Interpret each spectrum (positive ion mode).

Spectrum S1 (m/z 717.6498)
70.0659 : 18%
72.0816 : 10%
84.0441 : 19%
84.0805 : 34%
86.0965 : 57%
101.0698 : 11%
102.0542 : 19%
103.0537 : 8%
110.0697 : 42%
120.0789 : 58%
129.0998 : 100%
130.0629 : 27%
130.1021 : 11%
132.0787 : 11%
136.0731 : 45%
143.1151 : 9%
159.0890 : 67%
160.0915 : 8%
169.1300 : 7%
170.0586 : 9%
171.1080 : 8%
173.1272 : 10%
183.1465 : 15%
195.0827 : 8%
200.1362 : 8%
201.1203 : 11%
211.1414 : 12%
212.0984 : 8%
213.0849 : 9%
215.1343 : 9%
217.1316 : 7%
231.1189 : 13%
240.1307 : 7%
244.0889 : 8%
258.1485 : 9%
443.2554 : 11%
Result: Low-mass fragments fit 103.0537 C8H7+, 102.0542 C4H8NO2+, 86.0965 C5H12N+, 84.0805 C5H10N+, 84.0441 C4H6NO+. Often a marker: 86.0965 (leucine or isoleucine immonium), 84.0805 (lysine or pipecolate immonium), 84.0441 (glutamate or glutamine fragment); isomers are possible. It comes off at 5.1 min.

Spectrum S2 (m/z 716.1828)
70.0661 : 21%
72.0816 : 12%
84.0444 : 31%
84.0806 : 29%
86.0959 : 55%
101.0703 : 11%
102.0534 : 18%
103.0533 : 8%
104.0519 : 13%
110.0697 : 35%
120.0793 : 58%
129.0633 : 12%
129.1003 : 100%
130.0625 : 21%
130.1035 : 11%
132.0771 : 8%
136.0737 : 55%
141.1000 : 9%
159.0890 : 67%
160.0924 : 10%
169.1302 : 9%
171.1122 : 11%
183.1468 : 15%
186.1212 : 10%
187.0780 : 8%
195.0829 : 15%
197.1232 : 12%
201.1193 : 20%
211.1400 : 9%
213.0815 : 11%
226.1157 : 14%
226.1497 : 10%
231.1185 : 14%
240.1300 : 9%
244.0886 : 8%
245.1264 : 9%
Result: Low-mass fragments fit 101.0703 C4H9N2O+, 86.0959 C5H12N+, 84.0806 C5H10N+, 84.0444 C4H6NO+. Often a marker: 86.0959 (leucine or isoleucine immonium), 84.0806 (lysine or pipecolate immonium), 84.0444 (glutamate or glutamine fragment); isomers are possible. It comes off at 5.1 min.

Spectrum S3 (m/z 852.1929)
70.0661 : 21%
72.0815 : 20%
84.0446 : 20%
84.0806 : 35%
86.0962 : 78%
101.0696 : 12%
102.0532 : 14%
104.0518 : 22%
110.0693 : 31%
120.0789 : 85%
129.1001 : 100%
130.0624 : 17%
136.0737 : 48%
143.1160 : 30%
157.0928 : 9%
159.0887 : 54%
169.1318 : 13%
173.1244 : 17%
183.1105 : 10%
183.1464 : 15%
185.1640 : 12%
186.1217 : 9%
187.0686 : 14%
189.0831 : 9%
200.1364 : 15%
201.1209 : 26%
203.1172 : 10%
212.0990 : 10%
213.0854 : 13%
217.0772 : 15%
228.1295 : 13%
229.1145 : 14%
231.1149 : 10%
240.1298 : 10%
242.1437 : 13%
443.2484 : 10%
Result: Low-mass fragments fit 86.0962 C5H12N+, 84.0806 C5H10N+, 84.0446 C4H6NO+. Often a marker: 86.0962 (leucine or isoleucine immonium), 84.0806 (lysine or pipecolate immonium), 84.0446 (glutamate or glutamine fragment); isomers are possible. It comes off at 5.2 min.

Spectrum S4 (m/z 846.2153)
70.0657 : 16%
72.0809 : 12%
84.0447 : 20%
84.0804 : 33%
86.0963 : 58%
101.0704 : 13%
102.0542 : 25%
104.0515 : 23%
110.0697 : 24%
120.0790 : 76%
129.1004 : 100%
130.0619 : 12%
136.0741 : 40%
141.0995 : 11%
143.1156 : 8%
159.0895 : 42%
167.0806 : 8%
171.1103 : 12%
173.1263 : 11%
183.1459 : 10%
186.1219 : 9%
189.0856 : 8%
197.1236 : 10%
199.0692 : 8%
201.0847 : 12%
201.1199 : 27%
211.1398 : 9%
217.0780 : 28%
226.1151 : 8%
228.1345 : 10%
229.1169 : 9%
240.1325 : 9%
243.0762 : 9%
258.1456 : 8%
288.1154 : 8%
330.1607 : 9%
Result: Low-mass fragments fit 102.0542 C4H8NO2+, 101.0704 C4H9N2O+, 86.0963 C5H12N+, 84.0804 C5H10N+, 84.0447 C4H6NO+, 72.0809 C4H10N+. Often a marker: 86.0963 (leucine or isoleucine immonium), 84.0804 (lysine or pipecolate immonium), 84.0447 (glutamate or glutamine fragment); isomers are possible. It comes off at 5.2 min.

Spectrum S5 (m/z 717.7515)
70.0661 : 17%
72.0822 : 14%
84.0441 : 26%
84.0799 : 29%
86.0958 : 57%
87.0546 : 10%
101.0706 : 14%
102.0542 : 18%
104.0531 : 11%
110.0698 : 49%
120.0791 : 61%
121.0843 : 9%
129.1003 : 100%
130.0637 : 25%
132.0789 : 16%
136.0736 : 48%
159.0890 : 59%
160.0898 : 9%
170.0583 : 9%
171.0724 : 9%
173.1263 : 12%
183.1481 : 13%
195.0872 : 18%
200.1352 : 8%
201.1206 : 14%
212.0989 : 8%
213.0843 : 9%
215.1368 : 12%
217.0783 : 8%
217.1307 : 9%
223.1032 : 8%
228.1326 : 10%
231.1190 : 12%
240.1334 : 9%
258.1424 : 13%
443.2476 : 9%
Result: Low-mass fragments fit 101.0706 C4H9N2O+, 87.0546 C3H7N2O+, 86.0958 C5H12N+, 84.0441 C4H6NO+. Often a marker: 86.0958 (leucine or isoleucine immonium), 84.0441 (glutamate or glutamine fragment); isomers are possible. It comes off at 5.2 min.

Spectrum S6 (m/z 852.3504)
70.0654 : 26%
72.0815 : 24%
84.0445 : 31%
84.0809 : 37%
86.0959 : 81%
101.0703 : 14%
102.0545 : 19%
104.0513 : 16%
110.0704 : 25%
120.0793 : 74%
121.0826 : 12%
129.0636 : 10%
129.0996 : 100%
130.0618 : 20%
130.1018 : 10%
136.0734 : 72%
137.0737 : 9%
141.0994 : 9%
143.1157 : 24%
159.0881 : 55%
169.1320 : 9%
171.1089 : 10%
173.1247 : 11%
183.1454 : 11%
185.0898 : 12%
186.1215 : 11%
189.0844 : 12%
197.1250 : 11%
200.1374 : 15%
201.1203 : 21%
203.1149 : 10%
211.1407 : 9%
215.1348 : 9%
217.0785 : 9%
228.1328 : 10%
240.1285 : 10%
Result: Low-mass fragments fit 102.0545 C4H8NO2+, 101.0703 C4H9N2O+, 86.0959 C5H12N+, 84.0809 C5H10N+, 84.0445 C4H6NO+, 70.0654 C4H8N+. Often a marker: 86.0959 (leucine or isoleucine immonium), 84.0809 (lysine or pipecolate immonium), 84.0445 (glutamate or glutamine fragment); isomers are possible. It comes off at 5.2 min.

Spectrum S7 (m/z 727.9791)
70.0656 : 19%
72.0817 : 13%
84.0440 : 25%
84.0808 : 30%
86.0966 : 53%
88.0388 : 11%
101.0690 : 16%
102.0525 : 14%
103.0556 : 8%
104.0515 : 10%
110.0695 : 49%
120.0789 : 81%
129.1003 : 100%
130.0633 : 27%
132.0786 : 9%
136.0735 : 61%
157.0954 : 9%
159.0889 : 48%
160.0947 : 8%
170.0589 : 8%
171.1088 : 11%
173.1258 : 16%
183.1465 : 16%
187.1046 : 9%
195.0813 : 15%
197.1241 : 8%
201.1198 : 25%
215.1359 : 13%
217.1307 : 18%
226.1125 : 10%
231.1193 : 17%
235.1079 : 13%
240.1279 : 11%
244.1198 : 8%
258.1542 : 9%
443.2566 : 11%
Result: Low-mass fragments fit 88.0388 C3H6NO2+, 86.0966 C5H12N+, 84.0808 C5H10N+, 84.0440 C4H6NO+, 70.0656 C4H8N+. Often a marker: 86.0966 (leucine or isoleucine immonium), 84.0808 (lysine or pipecolate immonium), 84.0440 (glutamate or glutamine fragment); isomers are possible. It comes off at 5.2 min.

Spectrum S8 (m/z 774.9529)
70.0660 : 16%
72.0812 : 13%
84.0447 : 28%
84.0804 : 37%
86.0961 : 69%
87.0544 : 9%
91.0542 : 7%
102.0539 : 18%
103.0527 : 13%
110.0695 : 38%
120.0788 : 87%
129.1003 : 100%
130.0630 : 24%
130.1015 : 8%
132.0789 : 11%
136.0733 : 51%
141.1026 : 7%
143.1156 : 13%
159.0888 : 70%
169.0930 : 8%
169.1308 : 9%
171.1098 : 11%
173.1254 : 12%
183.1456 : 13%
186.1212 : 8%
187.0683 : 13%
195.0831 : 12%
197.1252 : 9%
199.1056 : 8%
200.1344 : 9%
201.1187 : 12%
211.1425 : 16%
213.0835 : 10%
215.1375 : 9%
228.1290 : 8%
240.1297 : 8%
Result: Low-mass fragments fit 141.1026 C7H13N2O+, 91.0542 C7H7+, 86.0961 C5H12N+, 84.0804 C5H10N+, 84.0447 C4H6NO+, 72.0812 C4H10N+. Often a marker: 86.0961 (leucine or isoleucine immonium), 84.0804 (lysine or pipecolate immonium), 84.0447 (glutamate or glutamine fragment); isomers are possible. It comes off at 5.3 min.

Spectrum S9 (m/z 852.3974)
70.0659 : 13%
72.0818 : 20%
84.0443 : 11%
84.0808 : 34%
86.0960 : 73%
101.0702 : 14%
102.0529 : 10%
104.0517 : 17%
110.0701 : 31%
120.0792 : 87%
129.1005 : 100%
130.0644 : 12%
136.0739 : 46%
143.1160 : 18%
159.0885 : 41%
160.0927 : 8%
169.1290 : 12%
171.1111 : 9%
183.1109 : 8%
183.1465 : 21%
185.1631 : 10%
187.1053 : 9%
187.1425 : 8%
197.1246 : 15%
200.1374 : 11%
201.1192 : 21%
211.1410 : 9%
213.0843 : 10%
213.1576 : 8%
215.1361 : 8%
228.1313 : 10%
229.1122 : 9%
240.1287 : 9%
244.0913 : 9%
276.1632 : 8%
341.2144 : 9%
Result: Low-mass fragments fit 130.0644 C9H8N+, 101.0702 C4H9N2O+, 86.0960 C5H12N+, 84.0808 C5H10N+, 84.0443 C4H6NO+. Often a marker: 86.0960 (leucine or isoleucine immonium), 84.0808 (lysine or pipecolate immonium); isomers are possible. It comes off at 5.3 min.

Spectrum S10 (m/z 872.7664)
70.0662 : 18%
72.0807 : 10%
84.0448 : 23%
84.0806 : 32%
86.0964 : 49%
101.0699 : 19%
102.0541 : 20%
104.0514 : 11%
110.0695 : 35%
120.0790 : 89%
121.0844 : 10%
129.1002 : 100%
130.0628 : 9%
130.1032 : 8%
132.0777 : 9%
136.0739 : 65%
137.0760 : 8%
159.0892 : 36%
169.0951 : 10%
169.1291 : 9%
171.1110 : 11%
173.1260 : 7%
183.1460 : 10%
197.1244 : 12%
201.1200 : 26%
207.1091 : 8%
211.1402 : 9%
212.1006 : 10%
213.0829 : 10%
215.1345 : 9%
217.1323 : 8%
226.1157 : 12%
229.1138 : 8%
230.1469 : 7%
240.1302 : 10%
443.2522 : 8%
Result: Low-mass fragments fit 86.0964 C5H12N+, 84.0806 C5H10N+, 84.0448 C4H6NO+, 72.0807 C4H10N+. Often a marker: 86.0964 (leucine or isoleucine immonium), 84.0806 (lysine or pipecolate immonium), 84.0448 (glutamate or glutamine fragment); isomers are possible. It comes off at 5.3 min.

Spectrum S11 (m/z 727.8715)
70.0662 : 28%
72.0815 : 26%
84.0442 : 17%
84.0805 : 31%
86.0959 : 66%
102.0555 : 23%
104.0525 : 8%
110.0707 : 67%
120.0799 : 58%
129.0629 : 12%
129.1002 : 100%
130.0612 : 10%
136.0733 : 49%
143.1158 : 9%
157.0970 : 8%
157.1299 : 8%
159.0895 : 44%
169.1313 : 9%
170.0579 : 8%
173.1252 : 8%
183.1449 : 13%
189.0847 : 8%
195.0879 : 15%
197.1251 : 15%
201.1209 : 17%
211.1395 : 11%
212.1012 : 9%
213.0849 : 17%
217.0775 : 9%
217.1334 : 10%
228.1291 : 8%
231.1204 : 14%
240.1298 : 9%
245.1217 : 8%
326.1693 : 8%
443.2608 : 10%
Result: Low-mass fragments fit 157.0970 C7H13N2O2+, 110.0707 C5H8N3+, 86.0959 C5H12N+, 84.0805 C5H10N+, 84.0442 C4H6NO+. Often a marker: 110.0707 (histidine immonium), 86.0959 (leucine or isoleucine immonium), 84.0805 (lysine or pipecolate immonium); isomers are possible. It comes off at 5.3 min.

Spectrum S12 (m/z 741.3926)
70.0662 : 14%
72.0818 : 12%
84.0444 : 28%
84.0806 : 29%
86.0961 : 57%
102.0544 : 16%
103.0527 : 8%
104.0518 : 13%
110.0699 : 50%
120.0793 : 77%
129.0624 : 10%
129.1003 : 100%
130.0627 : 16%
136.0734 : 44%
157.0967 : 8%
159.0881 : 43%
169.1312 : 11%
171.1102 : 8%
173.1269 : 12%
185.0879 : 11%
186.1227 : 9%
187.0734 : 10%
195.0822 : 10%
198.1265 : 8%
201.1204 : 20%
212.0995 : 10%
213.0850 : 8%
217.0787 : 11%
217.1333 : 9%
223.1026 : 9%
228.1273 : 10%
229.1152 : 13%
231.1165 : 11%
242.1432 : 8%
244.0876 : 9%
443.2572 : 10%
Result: Tentative composition C36H53N8O9+. This spectrum alone may not be enough to confirm it. It comes off at 5.3 min.
Peak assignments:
84.0444 = C4H6NO+
84.0806 = C5H10N+
86.0961 = C5H12N+
102.0544 = C4H8NO2+
157.0967 = C7H13N2O2+
159.0881 = C5H11N4O2+
186.1227 = C8H16N3O2+
198.1265 = C14H16N+
217.1333 = C13H17N2O+
223.1026 = C6H15N4O5+

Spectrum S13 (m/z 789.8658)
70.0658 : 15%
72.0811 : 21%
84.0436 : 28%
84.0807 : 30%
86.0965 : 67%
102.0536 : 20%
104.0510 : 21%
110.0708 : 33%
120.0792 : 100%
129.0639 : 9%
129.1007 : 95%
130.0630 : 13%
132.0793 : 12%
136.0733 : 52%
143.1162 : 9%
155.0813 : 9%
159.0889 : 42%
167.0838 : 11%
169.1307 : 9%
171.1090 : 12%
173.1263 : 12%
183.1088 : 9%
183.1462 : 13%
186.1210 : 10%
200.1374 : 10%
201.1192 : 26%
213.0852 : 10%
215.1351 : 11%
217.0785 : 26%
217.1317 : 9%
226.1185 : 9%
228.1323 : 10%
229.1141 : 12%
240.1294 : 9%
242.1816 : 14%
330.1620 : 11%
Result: Low-mass fragments fit 155.0813 C7H11N2O2+, 110.0708 C5H8N3+, 86.0965 C5H12N+, 84.0807 C5H10N+, 72.0811 C4H10N+. Often a marker: 110.0708 (histidine immonium), 86.0965 (leucine or isoleucine immonium), 84.0807 (lysine or pipecolate immonium); isomers are possible. It comes off at 5.3 min.

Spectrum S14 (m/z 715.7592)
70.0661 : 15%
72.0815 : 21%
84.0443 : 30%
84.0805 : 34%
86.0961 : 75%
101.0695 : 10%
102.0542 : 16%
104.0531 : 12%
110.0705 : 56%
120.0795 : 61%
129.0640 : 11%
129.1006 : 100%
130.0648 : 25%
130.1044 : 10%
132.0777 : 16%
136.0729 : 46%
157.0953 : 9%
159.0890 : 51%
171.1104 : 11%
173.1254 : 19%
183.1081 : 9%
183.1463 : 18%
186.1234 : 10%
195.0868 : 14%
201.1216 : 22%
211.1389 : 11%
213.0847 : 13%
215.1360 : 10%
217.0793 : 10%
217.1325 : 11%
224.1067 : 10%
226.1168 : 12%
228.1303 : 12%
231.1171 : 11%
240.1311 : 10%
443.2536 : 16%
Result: Low-mass fragments fit 130.0648 C9H8N+, 110.0705 C5H8N3+, 102.0542 C4H8NO2+, 86.0961 C5H12N+, 84.0805 C5H10N+, 84.0443 C4H6NO+. Often a marker: 130.0648 (indole methylene), 110.0705 (histidine immonium), 86.0961 (leucine or isoleucine immonium); isomers are possible. It comes off at 5.3 min.

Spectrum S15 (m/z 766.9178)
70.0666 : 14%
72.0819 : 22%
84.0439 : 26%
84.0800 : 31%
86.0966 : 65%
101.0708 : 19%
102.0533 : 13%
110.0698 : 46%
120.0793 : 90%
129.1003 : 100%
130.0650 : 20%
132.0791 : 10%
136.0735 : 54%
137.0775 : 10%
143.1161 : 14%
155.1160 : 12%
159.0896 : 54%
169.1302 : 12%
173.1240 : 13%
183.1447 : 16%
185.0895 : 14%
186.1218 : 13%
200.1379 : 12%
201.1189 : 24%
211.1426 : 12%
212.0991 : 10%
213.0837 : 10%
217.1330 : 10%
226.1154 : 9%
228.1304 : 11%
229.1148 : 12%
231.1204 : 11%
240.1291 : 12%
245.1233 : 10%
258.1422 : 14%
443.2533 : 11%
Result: Low-mass fragments fit 130.0650 C9H8N+, 101.0708 C4H9N2O+, 86.0966 C5H12N+, 84.0439 C4H6NO+. Often a marker: 130.0650 (indole methylene), 86.0966 (leucine or isoleucine immonium), 84.0439 (glutamate or glutamine fragment); isomers are possible. It comes off at 5.3 min.

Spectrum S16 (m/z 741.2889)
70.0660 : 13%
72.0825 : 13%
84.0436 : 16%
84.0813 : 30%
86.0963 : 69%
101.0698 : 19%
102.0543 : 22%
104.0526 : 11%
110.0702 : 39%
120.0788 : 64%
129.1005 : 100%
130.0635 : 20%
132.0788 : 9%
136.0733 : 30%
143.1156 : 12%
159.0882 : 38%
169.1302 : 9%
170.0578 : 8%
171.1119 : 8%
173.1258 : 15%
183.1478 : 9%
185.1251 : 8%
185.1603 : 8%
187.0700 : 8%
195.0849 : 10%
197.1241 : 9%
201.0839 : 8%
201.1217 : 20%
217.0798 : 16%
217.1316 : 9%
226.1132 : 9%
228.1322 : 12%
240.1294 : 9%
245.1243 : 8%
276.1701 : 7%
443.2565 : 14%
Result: Low-mass fragments fit 102.0543 C4H8NO2+, 86.0963 C5H12N+, 84.0813 C5H10N+. Often a marker: 86.0963 (leucine or isoleucine immonium), 84.0813 (lysine or pipecolate immonium); isomers are possible. It comes off at 5.4 min.

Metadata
Organism: Rattus sp.
MS platform: maXis
Preparation in this study: C18 reversed-phase UHPLC with Bruker maXis Impact, positive polarity LC-MS/MS.
Extract: dilution 1X
Material: pelvic floor muscle
Data set: Rat Pelvic Floor Muscles Test Dataset Upload 2
